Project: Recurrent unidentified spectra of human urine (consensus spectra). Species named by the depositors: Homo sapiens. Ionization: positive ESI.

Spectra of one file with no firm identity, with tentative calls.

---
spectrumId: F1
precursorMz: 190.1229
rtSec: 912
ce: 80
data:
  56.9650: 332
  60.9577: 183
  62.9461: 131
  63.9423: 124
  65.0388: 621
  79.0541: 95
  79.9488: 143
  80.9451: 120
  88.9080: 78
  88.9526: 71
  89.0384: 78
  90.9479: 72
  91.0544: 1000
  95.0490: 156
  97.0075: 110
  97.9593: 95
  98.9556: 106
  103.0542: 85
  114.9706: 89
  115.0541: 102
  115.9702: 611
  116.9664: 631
Tentative composition C12H16NO+. Much of the strong signal is not assigned to this ion.

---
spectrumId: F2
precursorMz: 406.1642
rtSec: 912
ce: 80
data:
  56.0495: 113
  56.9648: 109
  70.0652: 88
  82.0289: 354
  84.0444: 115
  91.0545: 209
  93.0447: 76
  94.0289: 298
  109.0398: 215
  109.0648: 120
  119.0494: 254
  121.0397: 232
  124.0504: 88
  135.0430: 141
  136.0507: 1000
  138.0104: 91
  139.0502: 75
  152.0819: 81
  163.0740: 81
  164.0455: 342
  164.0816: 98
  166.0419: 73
Fragments with one fitting formula: 152.0819 C7H10N3O+, 139.0502 C6H7N2O2+, 124.0504 C5H6N3O+, 109.0648 C7H9O+, 109.0398 C5H5N2O+, 94.0289 C5H4NO+, 93.0447 C5H5N2+, 91.0545 C7H7+, 84.0444 C4H6NO+, 82.0289 C4H4NO+, 70.0652 C4H8N+, 56.0495 C3H6N+. Often a marker: 91.0545 (benzyl or tropylium); isomers are possible. Ranked ion formulas (unconfirmed): C16H28N3O7S+ (92% of fragment height).

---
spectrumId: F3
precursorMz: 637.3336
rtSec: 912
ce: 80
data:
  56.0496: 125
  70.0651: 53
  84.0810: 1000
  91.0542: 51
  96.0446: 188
Fragments with one fitting formula: 96.0446 C5H6NO+, 91.0542 C7H7+, 84.0810 C5H10N+, 70.0651 C4H8N+, 56.0496 C3H6N+. Often a marker: 84.0810 (lysine or pipecolate immonium); isomers are possible. Ranked ion formulas (unconfirmed): C32H49N2O11+ (79% of fragment height).

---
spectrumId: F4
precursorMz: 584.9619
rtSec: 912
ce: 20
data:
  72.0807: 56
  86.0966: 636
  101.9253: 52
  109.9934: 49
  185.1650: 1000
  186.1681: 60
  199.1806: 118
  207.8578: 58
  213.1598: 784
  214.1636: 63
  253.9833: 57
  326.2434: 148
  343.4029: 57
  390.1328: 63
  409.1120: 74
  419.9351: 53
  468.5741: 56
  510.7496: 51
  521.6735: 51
Fragments with one fitting formula: 86.0966 C5H12N+, 72.0807 C4H10N+. Often a marker: 86.0966 (leucine or isoleucine immonium); isomers are possible.

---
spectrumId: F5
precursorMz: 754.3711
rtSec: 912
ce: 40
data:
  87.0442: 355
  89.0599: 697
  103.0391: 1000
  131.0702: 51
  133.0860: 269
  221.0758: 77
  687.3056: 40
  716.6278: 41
Fragments with one fitting formula: 133.0860 C6H13O3+, 131.0702 C6H11O3+, 103.0391 C4H7O3+, 89.0599 C4H9O2+, 87.0442 C4H7O2+. Often a marker: 133.0860 (polyethylene glycol unit), 89.0599 (polyethylene glycol unit); isomers are possible.

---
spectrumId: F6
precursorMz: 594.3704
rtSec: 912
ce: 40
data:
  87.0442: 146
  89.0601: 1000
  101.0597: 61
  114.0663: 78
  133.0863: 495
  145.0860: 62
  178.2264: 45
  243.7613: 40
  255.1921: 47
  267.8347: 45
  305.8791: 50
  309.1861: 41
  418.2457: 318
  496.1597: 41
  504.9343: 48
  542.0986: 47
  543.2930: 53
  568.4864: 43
Fragments with one fitting formula: 145.0860 C7H13O3+, 133.0863 C6H13O3+, 114.0663 C4H8N3O+, 101.0597 C5H9O2+, 89.0601 C4H9O2+, 87.0442 C4H7O2+. Often a marker: 133.0863 (polyethylene glycol unit), 89.0601 (polyethylene glycol unit); isomers are possible.

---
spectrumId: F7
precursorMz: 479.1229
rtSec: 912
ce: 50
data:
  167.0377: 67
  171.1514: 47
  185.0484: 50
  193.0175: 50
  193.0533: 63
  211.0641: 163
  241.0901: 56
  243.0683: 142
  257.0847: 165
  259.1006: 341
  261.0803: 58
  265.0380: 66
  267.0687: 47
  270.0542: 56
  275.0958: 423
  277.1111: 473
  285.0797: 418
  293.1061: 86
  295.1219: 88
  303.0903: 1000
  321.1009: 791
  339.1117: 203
Mass differences fit C6H8O6 to 303.0903. Ranked ion formulas (unconfirmed): C19H27O12S+ (95% of fragment height).

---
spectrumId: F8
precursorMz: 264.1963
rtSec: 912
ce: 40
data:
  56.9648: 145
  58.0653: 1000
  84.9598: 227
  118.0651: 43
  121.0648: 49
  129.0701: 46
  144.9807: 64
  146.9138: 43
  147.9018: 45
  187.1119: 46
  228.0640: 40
Tentatively Tramadol, COc1cccc(C2(O)CCCCC2CN(C)C)c1 or a related isomer (C16H25NO2, [M+H]+). A better scan would help confirm this.
Peaks: 187.1119: C13H15O+ (loss of C3H11NO); 129.0701: C10H9+; 121.0648: C8H9O+; 118.0651: C8H8N+; 58.0653: C3H8N+
Candidates for C16H25NO2 [M+H]+, with the chance of each: Tramadol, COc1cccc(C2(O)CCCCC2CN(C)C)c1, p=41%; Desvenlafaxine, CN(C)CC(c1ccc(O)cc1)C1(O)CCCCC1, p=13%; CC1CCCC(CN(C)C)C1(O)c1cccc(O)c1, p=4%; CC1CCC(CN(C)C)C(O)(c2cccc(O)c2)C1, p=3%; none of these, p=39%

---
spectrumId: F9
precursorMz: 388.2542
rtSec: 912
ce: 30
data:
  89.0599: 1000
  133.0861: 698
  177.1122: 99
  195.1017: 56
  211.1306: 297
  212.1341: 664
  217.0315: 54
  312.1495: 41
[M+NH4]+ of C16H34O9, probably Octaethylene glycol, OCCOCCOCCOCCOCCOCCOCCOCCO. A better scan would help confirm this.
Peaks: 195.1017: C11H15O3+; 177.1122: C8H17O4+; 133.0861: C6H13O3+; 89.0599: C4H9O2+
Candidates for C16H34O9 [M+NH4]+, with the chance of each: Octaethylene glycol, OCCOCCOCCOCCOCCOCCOCCOCCO, p=79%; none of these, p=21%

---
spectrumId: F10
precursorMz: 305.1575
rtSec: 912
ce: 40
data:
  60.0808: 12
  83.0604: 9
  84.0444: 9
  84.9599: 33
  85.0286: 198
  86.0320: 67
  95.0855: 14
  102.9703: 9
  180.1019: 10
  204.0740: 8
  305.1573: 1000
[M+Na]+ of C12H26O7, probably Hexaethylene glycol, OCCOCCOCCOCCOCCOCCO. This ion alone may not settle the call.
Peaks: 305.1573: C12H26NaO7+ (precursor); 95.0855: C7H11+; 85.0286: C4H5O2+

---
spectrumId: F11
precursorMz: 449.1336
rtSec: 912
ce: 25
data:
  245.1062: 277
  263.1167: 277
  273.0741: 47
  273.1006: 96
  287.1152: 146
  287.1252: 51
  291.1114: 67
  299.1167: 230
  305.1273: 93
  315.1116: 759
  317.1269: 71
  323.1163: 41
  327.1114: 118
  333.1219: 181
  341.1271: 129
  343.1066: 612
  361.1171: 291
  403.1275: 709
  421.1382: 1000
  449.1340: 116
Mass differences fit CO to 421.1382, CH2O2 to 403.1275. Ranked ion formulas (unconfirmed): C18H26ClN2O9+ (100% of fragment height).

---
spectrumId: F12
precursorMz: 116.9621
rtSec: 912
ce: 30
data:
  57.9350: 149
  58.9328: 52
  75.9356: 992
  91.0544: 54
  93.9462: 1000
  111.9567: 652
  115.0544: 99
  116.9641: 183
Reads as inorganic or metal-containing ion.

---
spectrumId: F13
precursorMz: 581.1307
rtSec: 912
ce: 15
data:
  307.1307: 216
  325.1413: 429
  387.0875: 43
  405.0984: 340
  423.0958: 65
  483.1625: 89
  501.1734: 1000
Likely formula C24H30O13S ([M+Na]+, ion C24H30NaO13S+).
Peaks: 501.1734: C24H30NaO10+ (loss of SO3); 483.1625: C24H28NaO9+ (loss of H2O4S); 423.0958: C16H23O11S+; 405.0984: C18H22NaO7S+; 387.0875: C18H20NaO6S+; 325.1413: C18H22NaO4+; 307.1307: C18H20NaO3+

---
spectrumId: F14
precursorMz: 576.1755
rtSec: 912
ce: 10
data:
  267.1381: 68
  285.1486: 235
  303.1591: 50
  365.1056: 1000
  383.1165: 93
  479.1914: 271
Tentative composition C24H34NO13S+.
Peaks: 479.1914: C24H31O10+ (loss of H3NO3S); 383.1165: C18H23O7S+; 365.1056: C18H21O6S+; 303.1591: C18H23O4+; 285.1486: C18H21O3+; 267.1381: C18H19O2+

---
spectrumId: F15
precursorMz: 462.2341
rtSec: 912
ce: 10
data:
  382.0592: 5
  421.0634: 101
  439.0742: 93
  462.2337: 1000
Tentative composition C21H36NO10+. A better scan would help confirm this.

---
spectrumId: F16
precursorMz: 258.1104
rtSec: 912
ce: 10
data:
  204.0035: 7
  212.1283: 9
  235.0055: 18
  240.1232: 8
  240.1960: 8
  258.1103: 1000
Tentative composition C13H17NNaO3+. This ion alone may not settle the call.

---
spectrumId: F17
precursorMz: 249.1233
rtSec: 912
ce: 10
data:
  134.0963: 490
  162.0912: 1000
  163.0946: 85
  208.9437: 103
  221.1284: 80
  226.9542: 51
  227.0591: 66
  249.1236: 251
Ranked ion formulas (unconfirmed): C13H17N2O3+ (50% of fragment height). The first would be C13H16N2O3 as [M+H]+. Assuming C13H17N2O3+: assigned ions: 221.1284 C12H17N2O2+, 162.0912 C10H12NO+, 134.0963 C9H12N+.

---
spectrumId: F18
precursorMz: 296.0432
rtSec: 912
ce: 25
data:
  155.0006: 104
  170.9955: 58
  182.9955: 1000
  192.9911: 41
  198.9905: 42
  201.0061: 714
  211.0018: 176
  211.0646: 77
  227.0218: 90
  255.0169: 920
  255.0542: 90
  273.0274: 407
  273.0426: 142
Ranked ion formulas (unconfirmed): C12H11ClN3O4+ (63% of fragment height).

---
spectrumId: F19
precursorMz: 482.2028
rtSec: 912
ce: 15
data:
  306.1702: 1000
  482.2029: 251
Tentative composition C23H32NO10+.
Peaks: 482.2029: C23H32NO10+ (precursor); 306.1702: C17H24NO4+

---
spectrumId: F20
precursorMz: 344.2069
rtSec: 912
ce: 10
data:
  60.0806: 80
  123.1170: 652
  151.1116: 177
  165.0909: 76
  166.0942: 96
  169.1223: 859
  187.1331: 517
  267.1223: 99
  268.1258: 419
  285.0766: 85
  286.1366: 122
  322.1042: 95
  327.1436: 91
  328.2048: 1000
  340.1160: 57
Tentative composition C17H30NO6+.
Peaks: 267.1223: C14H19O5+ (loss of C3H11NO); 187.1331: C10H19O3+; 169.1223: C10H17O2+; 165.0909: C10H13O2+; 151.1116: C10H15O+; 123.1170: C9H15+; 60.0806: C3H10N+

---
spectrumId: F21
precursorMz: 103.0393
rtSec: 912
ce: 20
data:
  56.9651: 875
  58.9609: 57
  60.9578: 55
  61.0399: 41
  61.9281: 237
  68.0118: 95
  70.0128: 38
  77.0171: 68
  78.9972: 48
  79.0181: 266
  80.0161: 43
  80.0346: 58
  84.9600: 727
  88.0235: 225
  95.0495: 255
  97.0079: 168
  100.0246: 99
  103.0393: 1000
Tentative composition C4H7O3+. May be an in-source fragment. Much of the strong signal is not assigned to this ion.

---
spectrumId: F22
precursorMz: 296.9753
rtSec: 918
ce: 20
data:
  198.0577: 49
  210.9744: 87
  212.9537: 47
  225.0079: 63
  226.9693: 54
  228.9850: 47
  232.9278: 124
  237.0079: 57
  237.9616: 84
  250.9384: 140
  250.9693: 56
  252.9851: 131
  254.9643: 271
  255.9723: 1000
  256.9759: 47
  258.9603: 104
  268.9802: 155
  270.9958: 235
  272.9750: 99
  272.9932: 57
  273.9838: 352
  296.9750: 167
Reads as inorganic or metal-containing ion.
